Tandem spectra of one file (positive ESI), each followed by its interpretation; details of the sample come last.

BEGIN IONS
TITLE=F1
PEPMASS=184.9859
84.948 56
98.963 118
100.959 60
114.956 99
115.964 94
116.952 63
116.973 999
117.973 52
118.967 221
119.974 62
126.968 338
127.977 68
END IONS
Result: Reads as inorganic or metal-containing ion. (p = 0.80). RT = 651 s

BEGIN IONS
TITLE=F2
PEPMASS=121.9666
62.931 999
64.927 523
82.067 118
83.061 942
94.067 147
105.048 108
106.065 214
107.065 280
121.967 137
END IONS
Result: Reads as inorganic or metal-containing ion. A better scan would help confirm this. (p = 0.76). RT = 729 s

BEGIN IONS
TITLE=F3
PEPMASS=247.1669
83.061 45 C4H7N2+
107.062 57
124.087 999 C6H10N3+
125.090 42
135.970 19
148.088 204 C8H10N3+ loss of C4H9N3
149.090 25
165.114 112 C8H13N4+ loss of C4H6N2
189.112 34
END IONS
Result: Tentative composition C12H19N6+. (p = 0.74). RT = 728 s

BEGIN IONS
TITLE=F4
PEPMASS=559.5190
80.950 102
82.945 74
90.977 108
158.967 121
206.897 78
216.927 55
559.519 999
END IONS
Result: Reads as inorganic or metal-containing ion. (p = 0.80). RT = 725 s

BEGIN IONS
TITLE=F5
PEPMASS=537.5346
254.247 11
281.295 165 C18H37N2+
282.280 999 C18H36NO+
283.283 197
284.286 20
299.306 213 C18H39N2O+
300.310 50
310.311 13
537.536 35 precursor
END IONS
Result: [M+H]+ of C34H68N2O2; a weak lead is N-[2-(hexadecanoylamino)ethyl]hexadecanamide, CCCCCCCCCCCCCCCC(=O)NCCNC(=O)CCCCCCCCCCCCCCC or something close to it. (p = 0.68). RT = 691 s.
Ranked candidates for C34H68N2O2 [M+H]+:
N-[2-(hexadecanoylamino)ethyl]hexadecanamide, CCCCCCCCCCCCCCCC(=O)NCCNC(=O)CCCCCCCCCCCCCCC 0.68
not listed 0.32

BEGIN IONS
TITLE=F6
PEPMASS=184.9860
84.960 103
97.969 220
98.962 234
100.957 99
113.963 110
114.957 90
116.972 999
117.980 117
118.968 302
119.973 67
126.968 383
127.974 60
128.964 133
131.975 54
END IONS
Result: Reads as inorganic or metal-containing ion. (p = 0.80). RT = 736 s

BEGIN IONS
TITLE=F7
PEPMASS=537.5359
281.297 104 C18H37N2+
282.280 999 C18H36NO+
283.282 252
299.310 246
300.307 72
309.102 54
318.794 97
319.800 48
336.801 84
354.813 56
363.789 130
381.799 113
408.788 132
453.786 104
END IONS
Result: [M+H]+ of C34H68N2O2; a weak lead is N-[2-(hexadecanoylamino)ethyl]hexadecanamide, CCCCCCCCCCCCCCCC(=O)NCCNC(=O)CCCCCCCCCCCCCCC or something close to it. Likely class: Fatty Acyls. (p = 0.65). RT = 664 s.
Ranked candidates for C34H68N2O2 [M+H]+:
N-[2-(hexadecanoylamino)ethyl]hexadecanamide, CCCCCCCCCCCCCCCC(=O)NCCNC(=O)CCCCCCCCCCCCCCC 0.65
not listed 0.35

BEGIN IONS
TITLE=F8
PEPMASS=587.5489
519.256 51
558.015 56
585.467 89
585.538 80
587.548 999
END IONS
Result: Reads as inorganic or metal-containing ion. A better scan would help confirm this. (p = 0.78). RT = 699 s

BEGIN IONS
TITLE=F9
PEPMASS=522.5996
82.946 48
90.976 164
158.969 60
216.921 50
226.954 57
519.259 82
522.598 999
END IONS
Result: Reads as inorganic or metal-containing ion. (p = 0.80). RT = 716 s

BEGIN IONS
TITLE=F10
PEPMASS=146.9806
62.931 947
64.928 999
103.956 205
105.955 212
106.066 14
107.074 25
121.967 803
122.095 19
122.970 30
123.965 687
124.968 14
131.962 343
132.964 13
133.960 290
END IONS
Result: Reads as inorganic or metal-containing ion. (p = 0.80). RT = 729 s

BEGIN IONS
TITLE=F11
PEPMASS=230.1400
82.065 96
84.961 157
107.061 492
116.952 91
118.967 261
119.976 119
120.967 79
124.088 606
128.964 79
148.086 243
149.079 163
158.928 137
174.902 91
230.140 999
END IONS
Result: Tentative composition C12H16N5+. A better scan would help confirm this. RT = 736 s

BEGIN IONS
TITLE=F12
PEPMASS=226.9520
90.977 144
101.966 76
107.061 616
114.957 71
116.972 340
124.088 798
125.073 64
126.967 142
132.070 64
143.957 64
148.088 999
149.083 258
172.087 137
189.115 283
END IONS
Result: Reads as inorganic or metal-containing ion. A better scan would help confirm this. (p = 0.78). RT = 731 s

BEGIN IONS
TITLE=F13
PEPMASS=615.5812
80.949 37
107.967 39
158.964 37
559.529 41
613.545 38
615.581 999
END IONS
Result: Ion formula C38H76N2NaO2+; adduct and structure open. This ion alone may not settle the call. RT = 716 s

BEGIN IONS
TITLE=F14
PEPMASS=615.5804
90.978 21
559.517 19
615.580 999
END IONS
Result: Reads as inorganic or metal-containing ion. A better scan would help confirm this. (p = 0.78). RT = 717 s

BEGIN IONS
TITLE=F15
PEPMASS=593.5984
158.965 35
216.923 29
218.923 22
226.947 24
309.327 163 C20H41N2+
310.311 999 C20H40NO+
311.317 239
312.328 21
327.337 256 C20H43N2O+
328.337 55
329.346 21
338.348 27
591.381 33
593.597 56 precursor
END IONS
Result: Tentative composition C38H77N2O2+. This spectrum alone may not be enough to confirm it. (p = 0.67). RT = 721 s.
Ranked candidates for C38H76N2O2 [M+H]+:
CCCCCCCCCCCCCCCCCC(=O)NCCNC(=O)CCCCCCCCCCCCCCCCC 0.41
not listed 0.59

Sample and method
Organism: Acinonyx jubatus
MS platform: maXis
Treatment: diet transition phase 2
Material: feces
Method: C18 UHPLC, maXis Q-TOF, positive mode
Extract: 50% methanol
Data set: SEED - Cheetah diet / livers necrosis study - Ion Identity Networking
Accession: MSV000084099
